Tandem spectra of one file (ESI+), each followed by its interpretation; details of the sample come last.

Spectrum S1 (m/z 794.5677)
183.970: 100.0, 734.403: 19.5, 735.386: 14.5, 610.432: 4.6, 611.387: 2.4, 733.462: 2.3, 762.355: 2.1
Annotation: Best ion formula, uncertain: C45H81NO8P+. Some main peaks are unassigned, so the spectrum may be mixed. Eluted at 18.1 min.

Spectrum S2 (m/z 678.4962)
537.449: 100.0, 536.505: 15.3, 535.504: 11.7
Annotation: Best ion formula, uncertain: C36H71NO8P+. What was isolated is the M+2 isotope of that ion. Eluted at 18.1 min.

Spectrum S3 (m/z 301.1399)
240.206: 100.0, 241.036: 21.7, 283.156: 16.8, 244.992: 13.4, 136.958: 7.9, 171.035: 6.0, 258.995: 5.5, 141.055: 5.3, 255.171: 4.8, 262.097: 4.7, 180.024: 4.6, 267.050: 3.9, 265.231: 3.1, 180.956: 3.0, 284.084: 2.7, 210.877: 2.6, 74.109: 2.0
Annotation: The ion is C16H22NaO4+. This ion alone may not settle the call. Eluted at 18.1 min.

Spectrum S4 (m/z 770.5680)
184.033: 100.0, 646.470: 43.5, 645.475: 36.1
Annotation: Best ion formula, uncertain: C43H81NO8P+. A better scan would help confirm this. Eluted at 18.1 min.

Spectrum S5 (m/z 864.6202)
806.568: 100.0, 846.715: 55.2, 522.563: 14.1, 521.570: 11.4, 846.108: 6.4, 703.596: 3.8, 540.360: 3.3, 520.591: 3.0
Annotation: Best ion formula, uncertain: C46H88NO13+. What was isolated is the M+2 isotope of that ion. Eluted at 18.3 min.

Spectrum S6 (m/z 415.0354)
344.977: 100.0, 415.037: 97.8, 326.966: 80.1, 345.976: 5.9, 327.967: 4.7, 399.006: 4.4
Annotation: Reads as inorganic or metal-containing ion. Eluted at 18.5 min.

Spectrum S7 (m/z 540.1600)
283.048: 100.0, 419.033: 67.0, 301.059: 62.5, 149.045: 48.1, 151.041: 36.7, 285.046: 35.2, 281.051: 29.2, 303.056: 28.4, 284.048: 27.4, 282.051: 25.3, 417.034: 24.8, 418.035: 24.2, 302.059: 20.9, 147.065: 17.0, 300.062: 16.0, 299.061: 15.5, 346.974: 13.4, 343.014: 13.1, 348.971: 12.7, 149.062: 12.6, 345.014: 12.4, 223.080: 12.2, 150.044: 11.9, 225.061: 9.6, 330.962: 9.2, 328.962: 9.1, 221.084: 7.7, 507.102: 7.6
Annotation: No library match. Formula: undetermined. Small ions: 149.045 C5H9O5+, 147.065 C6H11O4+. Eluted at 18.5 min.

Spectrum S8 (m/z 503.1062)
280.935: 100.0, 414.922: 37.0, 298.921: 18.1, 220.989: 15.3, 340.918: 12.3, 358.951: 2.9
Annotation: Reads as inorganic or metal-containing ion. Eluted at 18.6 min.

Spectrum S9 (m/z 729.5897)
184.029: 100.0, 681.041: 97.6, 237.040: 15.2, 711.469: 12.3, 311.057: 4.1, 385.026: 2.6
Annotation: Best ion formula, uncertain: C41H82N2O6P+. A better scan would help confirm this. Eluted at 18.6 min.

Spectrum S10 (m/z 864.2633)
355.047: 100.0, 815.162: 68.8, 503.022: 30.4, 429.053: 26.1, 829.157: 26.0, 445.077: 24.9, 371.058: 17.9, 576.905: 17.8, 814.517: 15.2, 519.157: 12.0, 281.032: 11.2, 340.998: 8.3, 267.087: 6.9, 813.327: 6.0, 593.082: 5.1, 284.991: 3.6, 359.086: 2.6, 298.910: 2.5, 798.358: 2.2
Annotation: Reads as siloxane background ion. A better scan would help confirm this. Eluted at 18.8 min.

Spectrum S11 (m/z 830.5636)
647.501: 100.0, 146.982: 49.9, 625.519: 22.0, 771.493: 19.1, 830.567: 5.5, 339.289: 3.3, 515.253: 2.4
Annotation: Ion C46H82NNaO8P+, likely [M+Na]+ of C46H82NO8P; structure open. Eluted at 18.8 min.
Fragment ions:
146.982 = C2H5NaO4P+
625.519 = C41H69O4+
771.493 = C43H73NaO8P+
830.567 = C46H82NNaO8P+ precursor

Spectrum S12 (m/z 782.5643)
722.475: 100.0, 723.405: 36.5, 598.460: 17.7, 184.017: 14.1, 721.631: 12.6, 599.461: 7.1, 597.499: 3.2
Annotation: Best ion formula, uncertain: C44H81NO8P+. A better scan would help confirm this. Some main peaks are unassigned, so the spectrum may be mixed. Eluted at 19.1 min.

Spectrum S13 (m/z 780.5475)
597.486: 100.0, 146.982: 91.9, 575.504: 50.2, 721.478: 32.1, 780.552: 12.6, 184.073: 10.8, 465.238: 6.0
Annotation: Ion C42H80NNaO8P+, likely [M+Na]+ of C42H80NO8P; structure open. Eluted at 19.1 min.
Fragment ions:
146.982 = C2H5NaO4P+
465.238 = C23H39NaO6P+
575.504 = C37H67O4+
721.478 = C39H71NaO8P+
780.552 = C42H80NNaO8P+ precursor

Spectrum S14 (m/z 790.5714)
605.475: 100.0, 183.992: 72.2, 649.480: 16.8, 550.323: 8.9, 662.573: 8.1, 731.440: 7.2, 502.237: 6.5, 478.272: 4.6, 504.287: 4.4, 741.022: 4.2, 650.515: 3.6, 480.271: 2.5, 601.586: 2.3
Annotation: Best ion formula, uncertain: C46H81NO7P+. A better scan would help confirm this. Eluted at 19.2 min.

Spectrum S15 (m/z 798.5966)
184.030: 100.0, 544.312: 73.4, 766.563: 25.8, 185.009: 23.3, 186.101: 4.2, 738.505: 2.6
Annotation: Best ion formula, uncertain: C45H85NO8P+. A better scan would help confirm this. Eluted at 19.3 min.

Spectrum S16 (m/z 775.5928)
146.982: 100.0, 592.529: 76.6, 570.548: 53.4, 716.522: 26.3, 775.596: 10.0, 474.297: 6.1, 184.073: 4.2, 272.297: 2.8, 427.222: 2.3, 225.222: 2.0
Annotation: Best ion formula, uncertain: C42H84N2O8P+. A better scan would help confirm this. Eluted at 19.4 min.
Fragment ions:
184.073 = C5H15NO4P+
474.297 = C24H45NO6P+
592.529 = C37H70NO4+
716.522 = C39H75NO8P+
775.596 = C42H84N2O8P+ precursor

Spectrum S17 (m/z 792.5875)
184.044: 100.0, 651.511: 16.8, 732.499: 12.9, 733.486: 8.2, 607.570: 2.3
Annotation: Best ion formula, uncertain: C46H83NO7P+. Eluted at 19.4 min.

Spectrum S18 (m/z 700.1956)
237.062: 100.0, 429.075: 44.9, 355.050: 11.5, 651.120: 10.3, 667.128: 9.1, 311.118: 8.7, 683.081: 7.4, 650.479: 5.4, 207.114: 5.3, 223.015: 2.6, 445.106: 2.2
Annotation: Reads as siloxane background ion. A better scan would help confirm this. Eluted at 19.5 min.

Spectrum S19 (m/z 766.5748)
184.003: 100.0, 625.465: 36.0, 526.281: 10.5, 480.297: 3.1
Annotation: Best ion formula, uncertain: C44H81NO7P+. A better scan would help confirm this. Eluted at 19.6 min.

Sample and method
Organism or sample type: Homo sapiens
MS platform: LTQ Velos ETD
Run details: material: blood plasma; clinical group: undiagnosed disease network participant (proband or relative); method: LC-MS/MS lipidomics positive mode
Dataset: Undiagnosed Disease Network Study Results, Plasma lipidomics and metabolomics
